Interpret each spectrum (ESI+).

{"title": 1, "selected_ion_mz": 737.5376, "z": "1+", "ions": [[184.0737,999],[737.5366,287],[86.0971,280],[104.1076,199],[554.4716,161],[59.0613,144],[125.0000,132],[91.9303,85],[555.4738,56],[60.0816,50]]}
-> Small ions: 104.1076 C5H14NO+, 86.0971 C5H12N+, 60.0816 C3H10N+, 59.0613 C2H7N2+. tR 9.9 min.

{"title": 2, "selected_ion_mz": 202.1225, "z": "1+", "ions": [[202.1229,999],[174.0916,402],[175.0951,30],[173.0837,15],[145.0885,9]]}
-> Tentatively 6-ethoxy-2,4-dimethylquinoline, CCOc1ccc2nc(C)cc(C)c2c1 (C13H15NO, [M+H]+). tR 9.8 min.
Annotated peaks: 174.0916 C11H12NO+ (loss of C2H4); 202.1229 C13H16NO+ (precursor)
Possible structures for C13H15NO [M+H]+ (probability): 0.67 6-ethoxy-2,4-dimethylquinoline, CCOc1ccc2nc(C)cc(C)c2c1; 0.33 not listed

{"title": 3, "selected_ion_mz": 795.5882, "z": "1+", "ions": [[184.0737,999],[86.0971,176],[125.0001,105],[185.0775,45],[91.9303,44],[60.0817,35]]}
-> Probably PC 33:1;O2, C41H80NO10P, as [M+NH4]+. tR 9.8 min.
Annotated peaks: 86.0971 C5H12N+; 125.0001 C2H6O4P+

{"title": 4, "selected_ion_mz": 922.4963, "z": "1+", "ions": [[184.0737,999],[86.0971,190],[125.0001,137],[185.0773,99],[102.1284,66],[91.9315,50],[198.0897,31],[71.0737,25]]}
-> Small ions: 102.1284 C6H16N+, 86.0971 C5H12N+. tR 9.5 min.

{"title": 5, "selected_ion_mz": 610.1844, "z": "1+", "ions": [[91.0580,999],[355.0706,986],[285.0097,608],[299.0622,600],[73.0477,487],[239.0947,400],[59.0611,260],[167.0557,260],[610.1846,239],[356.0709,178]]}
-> Reads as siloxane background ion. tR 9.7 min.

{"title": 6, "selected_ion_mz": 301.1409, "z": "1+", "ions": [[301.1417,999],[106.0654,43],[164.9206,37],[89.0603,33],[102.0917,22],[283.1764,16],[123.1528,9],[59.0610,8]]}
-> Small ions: 106.0654 C7H8N+, 89.0603 C4H9O2+, 59.0610 C2H7N2+. tR 9.9 min.

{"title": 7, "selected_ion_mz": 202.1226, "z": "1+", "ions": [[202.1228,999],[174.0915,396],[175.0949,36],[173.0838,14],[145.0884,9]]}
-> Tentatively 6-ethoxy-2,4-dimethylquinoline, CCOc1ccc2nc(C)cc(C)c2c1 (C13H15NO, [M+H]+). tR 9.6 min.
Annotated peaks: 174.0915 C11H12NO+ (loss of C2H4); 202.1228 C13H16NO+ (precursor)
Possible structures for C13H15NO [M+H]+ (probability): 0.66 6-ethoxy-2,4-dimethylquinoline, CCOc1ccc2nc(C)cc(C)c2c1; 0.34 not listed

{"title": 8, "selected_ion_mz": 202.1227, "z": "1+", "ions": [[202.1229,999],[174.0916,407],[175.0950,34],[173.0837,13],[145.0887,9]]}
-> Tentatively 6-ethoxy-2,4-dimethylquinoline, CCOc1ccc2nc(C)cc(C)c2c1 (C13H15NO, [M+H]+). Class: Quinolines and derivatives. tR 9.5 min.
Annotated peaks: 174.0916 C11H12NO+ (loss of C2H4); 202.1229 C13H16NO+ (precursor)
Possible structures for C13H15NO [M+H]+ (probability): 0.67 6-ethoxy-2,4-dimethylquinoline, CCOc1ccc2nc(C)cc(C)c2c1; 0.33 not listed

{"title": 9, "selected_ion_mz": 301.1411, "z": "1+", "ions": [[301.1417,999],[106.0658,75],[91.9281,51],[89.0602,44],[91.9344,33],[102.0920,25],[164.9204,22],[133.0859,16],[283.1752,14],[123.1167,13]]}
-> Small ions: 106.0658 C7H8N+, 89.0602 C4H9O2+. tR 9.4 min.

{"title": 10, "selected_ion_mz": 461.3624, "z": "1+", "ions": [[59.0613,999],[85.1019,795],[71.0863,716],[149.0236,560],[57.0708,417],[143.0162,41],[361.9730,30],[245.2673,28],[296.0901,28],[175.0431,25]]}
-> Ion formula C29H49O4+; adduct and structure open. tR 9.9 min.
Annotated peaks: 57.0708 C4H9+; 71.0863 C5H11+; 85.1019 C6H13+; 149.0236 C8H5O3+

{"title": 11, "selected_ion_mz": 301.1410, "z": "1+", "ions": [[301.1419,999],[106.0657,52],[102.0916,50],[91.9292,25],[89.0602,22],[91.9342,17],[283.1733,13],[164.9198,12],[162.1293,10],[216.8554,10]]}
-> Small ions: 106.0657 C7H8N+, 89.0602 C4H9O2+. tR 9.6 min.

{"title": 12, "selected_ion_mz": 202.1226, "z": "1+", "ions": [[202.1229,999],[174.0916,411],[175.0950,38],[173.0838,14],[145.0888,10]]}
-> Tentatively 6-ethoxy-2,4-dimethylquinoline, CCOc1ccc2nc(C)cc(C)c2c1 (C13H15NO, [M+H]+). tR 9.9 min.
Annotated peaks: 174.0916 C11H12NO+ (loss of C2H4); 202.1229 C13H16NO+ (precursor)
Possible structures for C13H15NO [M+H]+ (probability): 0.67 6-ethoxy-2,4-dimethylquinoline, CCOc1ccc2nc(C)cc(C)c2c1; 0.33 not listed

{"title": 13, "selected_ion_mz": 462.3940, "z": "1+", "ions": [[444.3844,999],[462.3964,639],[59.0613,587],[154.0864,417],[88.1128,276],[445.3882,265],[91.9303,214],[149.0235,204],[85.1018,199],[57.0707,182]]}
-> Tentative composition C29H52NO3+. This scan alone may not settle the call. tR 9.4 min.
Annotated peaks: 57.0707 C4H9+; 85.1018 C6H13+; 88.1128 C5H14N+; 149.0235 C8H5O3+; 154.0864 C8H12NO2+; 444.3844 C29H50NO2+ (loss of H2O); 462.3964 C29H52NO3+ (precursor)

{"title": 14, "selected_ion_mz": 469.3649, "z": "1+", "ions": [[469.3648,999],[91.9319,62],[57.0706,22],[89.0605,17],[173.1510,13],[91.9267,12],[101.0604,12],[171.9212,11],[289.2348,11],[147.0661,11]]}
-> Small ions: 89.0605 C4H9O2+, 57.0706 C4H9+. tR 10.0 min.

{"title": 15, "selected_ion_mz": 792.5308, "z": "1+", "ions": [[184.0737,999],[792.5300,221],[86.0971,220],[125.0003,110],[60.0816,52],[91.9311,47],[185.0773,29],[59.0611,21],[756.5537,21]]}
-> Small ions: 86.0971 C5H12N+, 60.0816 C3H10N+. tR 9.8 min.

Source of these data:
Sample origin: Homo sapiens
MS platform: Q-Exactive
Preparation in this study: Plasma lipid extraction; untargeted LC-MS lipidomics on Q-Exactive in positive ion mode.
Method: positive mode LC-MS, Q-Exactive
Clinical group: normal control
Material: plasma
Project: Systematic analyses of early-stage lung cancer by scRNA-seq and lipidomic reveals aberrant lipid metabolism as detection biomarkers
